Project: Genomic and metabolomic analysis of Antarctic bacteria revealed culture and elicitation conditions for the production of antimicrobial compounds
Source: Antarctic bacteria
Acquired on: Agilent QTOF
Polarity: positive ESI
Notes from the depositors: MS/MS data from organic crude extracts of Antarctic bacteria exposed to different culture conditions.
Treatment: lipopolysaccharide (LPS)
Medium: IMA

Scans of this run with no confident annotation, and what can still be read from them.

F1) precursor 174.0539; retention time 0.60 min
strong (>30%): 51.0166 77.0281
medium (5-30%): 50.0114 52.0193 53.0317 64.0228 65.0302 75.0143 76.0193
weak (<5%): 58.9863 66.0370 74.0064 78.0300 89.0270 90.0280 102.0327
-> Ion formula C10H8NO2+; adduct and structure open. A better scan would help confirm this. Some main peaks are unassigned, so the spectrum may be mixed.

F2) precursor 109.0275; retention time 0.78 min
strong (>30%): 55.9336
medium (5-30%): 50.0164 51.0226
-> Tentative composition C6H5O2+. Some main peaks are unassigned, so the spectrum may be mixed.

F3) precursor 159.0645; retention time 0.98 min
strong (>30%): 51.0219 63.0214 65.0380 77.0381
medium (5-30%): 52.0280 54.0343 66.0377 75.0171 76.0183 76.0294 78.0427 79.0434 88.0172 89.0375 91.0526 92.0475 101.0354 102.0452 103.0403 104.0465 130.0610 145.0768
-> Ranked ion formulas (unconfirmed): C7H11O4+, score 0.75; C8H7N4+, score 0.11. If right, neutral C7H10O4, [M+H]+. Assuming C7H11O4+: fragment formulas: 103.0403 C4H7O3+, 77.0381 C6H5+, 65.0380 C5H5+, 63.0214 C5H3+, 51.0219 C4H3+. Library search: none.

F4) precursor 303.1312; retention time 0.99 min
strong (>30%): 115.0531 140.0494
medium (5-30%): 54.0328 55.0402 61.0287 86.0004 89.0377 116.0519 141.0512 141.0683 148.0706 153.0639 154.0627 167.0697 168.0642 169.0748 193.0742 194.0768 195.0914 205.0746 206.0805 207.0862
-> By mass alone: 61.0287 C2H5O2+, 54.0328 C3H4N+. Formula: undetermined. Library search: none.

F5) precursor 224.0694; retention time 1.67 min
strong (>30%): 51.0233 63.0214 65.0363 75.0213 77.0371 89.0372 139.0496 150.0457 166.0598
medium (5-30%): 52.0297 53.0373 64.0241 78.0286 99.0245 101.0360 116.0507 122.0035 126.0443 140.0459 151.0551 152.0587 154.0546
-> Tentative composition C14H10NO2+.
Fragment ions: 51.0233: C4H3+; 53.0373: C4H5+; 63.0214: C5H3+; 77.0371: C6H5+; 89.0372: C7H5+; 116.0507: C8H6N+; 151.0551: C12H7+ loss of C2H3NO2
Chance of each structure for C14H9NO2 [M+H]+: 4-(2-formylphenoxy)benzonitrile, N#Cc1ccc(Oc2ccccc2C=O)cc1 (0.14); other (0.86)

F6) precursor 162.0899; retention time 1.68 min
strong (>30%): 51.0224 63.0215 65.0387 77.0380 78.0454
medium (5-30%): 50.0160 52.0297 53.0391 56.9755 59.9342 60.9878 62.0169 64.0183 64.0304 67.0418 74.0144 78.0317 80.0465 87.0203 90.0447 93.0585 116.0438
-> C10H12NO+; most likely C10H11NO as [M+H]+. No structure assigned.
Fragment ions: 51.0224: C4H3+; 53.0391: C4H5+; 63.0215: C5H3+ loss of C5H9NO; 64.0183: C4H2N+ loss of C6H10O; 65.0387: C5H5+ loss of C5H7NO; 77.0380: C6H5+ loss of C4H7NO

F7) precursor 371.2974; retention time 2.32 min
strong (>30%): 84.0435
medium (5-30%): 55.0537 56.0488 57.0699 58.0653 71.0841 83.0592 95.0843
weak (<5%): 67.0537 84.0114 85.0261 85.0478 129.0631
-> By mass alone: 71.0841 C5H11+, 58.0653 C3H8N+, 57.0699 C4H9+, 56.0488 C3H6N+, 55.0537 C4H7+. Formula: undetermined. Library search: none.
